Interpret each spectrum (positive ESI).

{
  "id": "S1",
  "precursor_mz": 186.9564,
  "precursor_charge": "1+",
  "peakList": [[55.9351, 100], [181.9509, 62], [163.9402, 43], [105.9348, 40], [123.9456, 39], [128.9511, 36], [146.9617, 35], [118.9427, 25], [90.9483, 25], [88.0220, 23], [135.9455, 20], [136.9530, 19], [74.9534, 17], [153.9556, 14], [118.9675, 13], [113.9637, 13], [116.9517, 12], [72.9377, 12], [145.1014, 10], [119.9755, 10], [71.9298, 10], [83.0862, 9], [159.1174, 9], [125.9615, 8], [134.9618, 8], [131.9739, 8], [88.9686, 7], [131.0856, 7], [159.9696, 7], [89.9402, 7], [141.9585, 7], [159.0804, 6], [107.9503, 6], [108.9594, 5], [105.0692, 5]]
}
Reads as inorganic or metal-containing ion. Elutes at 510 s.

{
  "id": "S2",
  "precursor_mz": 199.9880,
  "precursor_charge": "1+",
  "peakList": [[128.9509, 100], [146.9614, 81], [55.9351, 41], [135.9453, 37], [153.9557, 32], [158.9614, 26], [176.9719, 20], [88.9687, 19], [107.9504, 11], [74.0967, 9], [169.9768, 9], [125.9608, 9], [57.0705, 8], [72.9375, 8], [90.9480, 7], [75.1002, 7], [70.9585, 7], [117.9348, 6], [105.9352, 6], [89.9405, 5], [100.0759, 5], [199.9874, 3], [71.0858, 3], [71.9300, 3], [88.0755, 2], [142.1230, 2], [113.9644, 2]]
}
Reads as inorganic or metal-containing ion. Elutes at 511 s.

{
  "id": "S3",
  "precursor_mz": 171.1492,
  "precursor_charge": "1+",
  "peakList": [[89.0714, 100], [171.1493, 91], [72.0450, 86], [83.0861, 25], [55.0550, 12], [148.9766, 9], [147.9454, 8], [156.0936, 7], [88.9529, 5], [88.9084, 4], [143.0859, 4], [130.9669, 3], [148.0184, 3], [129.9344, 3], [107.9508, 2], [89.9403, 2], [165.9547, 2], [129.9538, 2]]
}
C9H19N2O+; most likely C9H18N2O as [M+H]+. No structure assigned. A better scan would help confirm this. Elutes at 511 s.
Peak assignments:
- 55.0550 C4H7+
- 72.0450 C3H6NO+ (loss of C6H13N)
- 83.0861 C6H11+ (loss of C3H8N2O)
- 89.0714 C3H9N2O+ (loss of C6H10)
- 171.1493 C9H19N2O+ precursor
Possible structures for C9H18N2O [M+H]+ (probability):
- 3-Cyclohexyl-1,1-dimethylurea, CN(C)C(=O)NC1CCCCC1: 39%
- other: 61%

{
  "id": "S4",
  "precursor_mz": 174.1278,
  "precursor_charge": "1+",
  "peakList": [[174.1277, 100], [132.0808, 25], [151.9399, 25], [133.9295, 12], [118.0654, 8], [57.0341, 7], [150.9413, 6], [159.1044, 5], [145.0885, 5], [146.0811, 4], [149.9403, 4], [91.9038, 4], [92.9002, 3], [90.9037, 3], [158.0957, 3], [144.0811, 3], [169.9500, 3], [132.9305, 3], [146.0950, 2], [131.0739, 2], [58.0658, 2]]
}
Likely 2,2,4-Trimethyl-1,2-dihydroquinoline, CC1=CC(C)(C)Nc2ccccc21 (C12H15N, [M+H]+). Elutes at 511 s.

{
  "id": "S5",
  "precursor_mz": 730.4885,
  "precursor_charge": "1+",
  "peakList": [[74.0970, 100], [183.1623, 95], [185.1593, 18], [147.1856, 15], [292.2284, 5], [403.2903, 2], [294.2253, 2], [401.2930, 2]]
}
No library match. Candidate ion formulas, none certain: C42H68NO9+ (62% of fragment height). The first would be C42H67NO9 as [M+H]+. If C42H68NO9+: assigned ions: 292.2284 C18H30NO2+, 74.0970 C4H12N+. Elutes at 512 s.

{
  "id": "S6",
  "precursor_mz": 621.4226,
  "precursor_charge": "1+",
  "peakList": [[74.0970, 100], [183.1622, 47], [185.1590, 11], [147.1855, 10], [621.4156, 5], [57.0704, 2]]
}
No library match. Candidate ion formulas, none certain: C33H57N4O7+ (68% of fragment height). Fragments with one fitting formula: 74.0970 C4H12N+. Elutes at 513 s.

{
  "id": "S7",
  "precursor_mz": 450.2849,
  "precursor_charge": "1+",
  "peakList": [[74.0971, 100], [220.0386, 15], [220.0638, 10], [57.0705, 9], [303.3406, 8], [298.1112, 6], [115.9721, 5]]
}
Ion formula probably C25H40NO6+. A better scan would help confirm this. Elutes at 513 s.
Peak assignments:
- 57.0705 C4H9+
- 74.0971 C4H12N+

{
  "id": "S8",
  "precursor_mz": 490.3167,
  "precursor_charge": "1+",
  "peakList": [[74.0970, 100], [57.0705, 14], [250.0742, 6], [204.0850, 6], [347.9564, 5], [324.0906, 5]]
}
Ion formula probably C28H44NO6+. A better scan would help confirm this. Elutes at 513 s.
Peak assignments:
- 57.0705 C4H9+
- 74.0970 C4H12N+

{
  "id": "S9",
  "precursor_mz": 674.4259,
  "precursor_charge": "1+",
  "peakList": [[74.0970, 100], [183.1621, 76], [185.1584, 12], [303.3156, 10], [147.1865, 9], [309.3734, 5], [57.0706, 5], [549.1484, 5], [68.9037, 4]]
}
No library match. Candidate ion formulas, none certain: C38H60NO9+ (50% of fragment height). Fragments with one fitting formula: 74.0970 C4H12N+. Elutes at 514 s.

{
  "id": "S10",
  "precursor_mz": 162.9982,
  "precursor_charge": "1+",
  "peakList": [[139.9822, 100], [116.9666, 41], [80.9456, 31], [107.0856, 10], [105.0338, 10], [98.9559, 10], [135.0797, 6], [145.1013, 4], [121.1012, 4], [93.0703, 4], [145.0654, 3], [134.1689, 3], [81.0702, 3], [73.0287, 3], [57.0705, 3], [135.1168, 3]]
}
Reads as inorganic or metal-containing ion. A better scan would help confirm this. Elutes at 516 s.

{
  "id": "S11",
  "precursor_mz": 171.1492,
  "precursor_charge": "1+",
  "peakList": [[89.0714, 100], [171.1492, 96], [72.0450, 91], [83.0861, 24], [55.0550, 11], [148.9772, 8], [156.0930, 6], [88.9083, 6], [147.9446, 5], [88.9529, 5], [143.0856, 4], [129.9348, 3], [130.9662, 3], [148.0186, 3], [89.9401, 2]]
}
C9H19N2O+; most likely C9H18N2O as [M+H]+. No structure assigned. Elutes at 516 s.
Peak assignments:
- 55.0550 C4H7+
- 72.0450 C3H6NO+ (loss of C6H13N)
- 83.0861 C6H11+ (loss of C3H8N2O)
- 89.0714 C3H9N2O+ (loss of C6H10)
- 171.1492 C9H19N2O+ precursor
Possible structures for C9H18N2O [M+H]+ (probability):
- 3-Cyclohexyl-1,1-dimethylurea, CN(C)C(=O)NC1CCCCC1: 14%
- other: 86%

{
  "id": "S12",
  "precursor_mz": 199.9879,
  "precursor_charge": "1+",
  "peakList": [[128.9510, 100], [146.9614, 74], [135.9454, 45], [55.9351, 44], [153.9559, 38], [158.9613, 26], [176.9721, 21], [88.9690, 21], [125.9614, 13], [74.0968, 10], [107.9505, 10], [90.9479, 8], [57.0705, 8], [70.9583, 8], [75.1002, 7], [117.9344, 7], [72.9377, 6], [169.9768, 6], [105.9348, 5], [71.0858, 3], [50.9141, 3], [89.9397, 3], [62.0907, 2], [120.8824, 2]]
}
Reads as inorganic or metal-containing ion. Elutes at 517 s.

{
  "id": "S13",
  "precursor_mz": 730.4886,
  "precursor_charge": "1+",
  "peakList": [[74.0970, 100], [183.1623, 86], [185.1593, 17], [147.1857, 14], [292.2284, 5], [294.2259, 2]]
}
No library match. Candidate ion formulas, none certain: C42H68NO9+ (65% of fragment height). The first would be C42H67NO9 as [M+H]+. If C42H68NO9+: peaks explained: 292.2284 C18H30NO2+, 74.0970 C4H12N+. Elutes at 517 s.

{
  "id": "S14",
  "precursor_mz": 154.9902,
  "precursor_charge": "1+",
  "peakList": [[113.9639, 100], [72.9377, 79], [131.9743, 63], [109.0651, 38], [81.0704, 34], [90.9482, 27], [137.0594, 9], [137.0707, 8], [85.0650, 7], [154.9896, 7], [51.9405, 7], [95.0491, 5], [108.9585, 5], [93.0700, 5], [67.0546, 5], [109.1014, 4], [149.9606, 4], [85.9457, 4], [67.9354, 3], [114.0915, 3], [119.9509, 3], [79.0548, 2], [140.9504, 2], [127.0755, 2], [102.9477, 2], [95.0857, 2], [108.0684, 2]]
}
Likely iron adduct ion: FeC4H7N2O+. Elutes at 518 s.

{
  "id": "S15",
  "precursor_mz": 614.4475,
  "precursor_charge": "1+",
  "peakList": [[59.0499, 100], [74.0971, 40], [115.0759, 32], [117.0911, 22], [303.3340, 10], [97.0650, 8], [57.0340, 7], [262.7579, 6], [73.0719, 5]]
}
Ion formula probably C30H64NO11+. Likely class: Organooxygen compounds. Elutes at 519 s.
Peak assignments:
- 57.0340 C3H5O+
- 59.0499 C3H7O+
- 97.0650 C6H9O+
- 115.0759 C6H11O2+
- 117.0911 C6H13O2+

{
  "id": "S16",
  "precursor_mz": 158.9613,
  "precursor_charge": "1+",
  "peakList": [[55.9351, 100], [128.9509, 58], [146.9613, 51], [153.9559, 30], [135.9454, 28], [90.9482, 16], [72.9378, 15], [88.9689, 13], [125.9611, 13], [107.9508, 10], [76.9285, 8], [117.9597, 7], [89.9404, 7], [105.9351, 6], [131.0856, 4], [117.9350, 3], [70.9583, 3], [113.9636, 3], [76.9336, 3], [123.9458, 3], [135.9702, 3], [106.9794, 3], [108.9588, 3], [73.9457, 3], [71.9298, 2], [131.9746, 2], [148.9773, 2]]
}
Reads as inorganic or metal-containing ion. Elutes at 519 s.

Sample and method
Source given for the study: environmental samples
MS platform: Q Exactive
Setting: CTD cast seawater
Method: LC-MS/MS positive mode, Q Exactive
Material: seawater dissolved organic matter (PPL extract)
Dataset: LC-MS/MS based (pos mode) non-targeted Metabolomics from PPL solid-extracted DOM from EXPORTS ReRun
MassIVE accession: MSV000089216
